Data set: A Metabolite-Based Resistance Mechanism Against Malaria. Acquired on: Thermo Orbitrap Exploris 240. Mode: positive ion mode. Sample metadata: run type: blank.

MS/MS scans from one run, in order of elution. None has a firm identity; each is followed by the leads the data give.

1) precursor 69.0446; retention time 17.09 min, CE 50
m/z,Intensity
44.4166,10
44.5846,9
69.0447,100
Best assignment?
Best ion formula, uncertain: C3H5N2+. May be an in-source fragment.

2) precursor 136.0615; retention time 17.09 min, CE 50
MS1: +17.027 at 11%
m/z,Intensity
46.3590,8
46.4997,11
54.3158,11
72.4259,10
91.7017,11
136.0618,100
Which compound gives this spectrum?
Best ion formula, uncertain: C5H6N5+. A better scan would help confirm this.

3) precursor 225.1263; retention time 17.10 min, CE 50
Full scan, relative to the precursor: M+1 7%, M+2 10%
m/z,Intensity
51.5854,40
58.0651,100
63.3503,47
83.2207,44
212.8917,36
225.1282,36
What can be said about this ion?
The ion is C8H21N2O3S+. A better scan would help confirm this. Much of the strong signal is not assigned to this ion.

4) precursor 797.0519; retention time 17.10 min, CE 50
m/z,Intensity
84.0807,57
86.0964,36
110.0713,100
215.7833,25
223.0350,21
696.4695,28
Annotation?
No formula scored well. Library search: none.

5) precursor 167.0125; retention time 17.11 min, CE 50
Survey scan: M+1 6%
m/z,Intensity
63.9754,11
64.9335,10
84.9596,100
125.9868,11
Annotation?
Reads as inorganic or metal-containing ion. Estimated probability 0.65.

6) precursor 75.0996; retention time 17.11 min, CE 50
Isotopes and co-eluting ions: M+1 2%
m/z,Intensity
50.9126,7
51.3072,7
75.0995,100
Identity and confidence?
The ion is C4H12N+. The selected precursor is its M+1 isotope peak.

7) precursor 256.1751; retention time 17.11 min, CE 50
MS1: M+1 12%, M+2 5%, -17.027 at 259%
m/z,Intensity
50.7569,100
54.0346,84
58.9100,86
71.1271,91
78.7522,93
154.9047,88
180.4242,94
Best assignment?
Best ion formula, uncertain: C10H26NO6+. This ion alone may not settle the call. Much of the strong signal is not assigned to this ion.

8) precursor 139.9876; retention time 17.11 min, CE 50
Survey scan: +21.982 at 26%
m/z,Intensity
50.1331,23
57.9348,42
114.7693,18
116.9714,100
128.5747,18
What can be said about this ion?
Reads as inorganic or metal-containing ion. A better scan would help confirm this. Estimated probability 0.78.
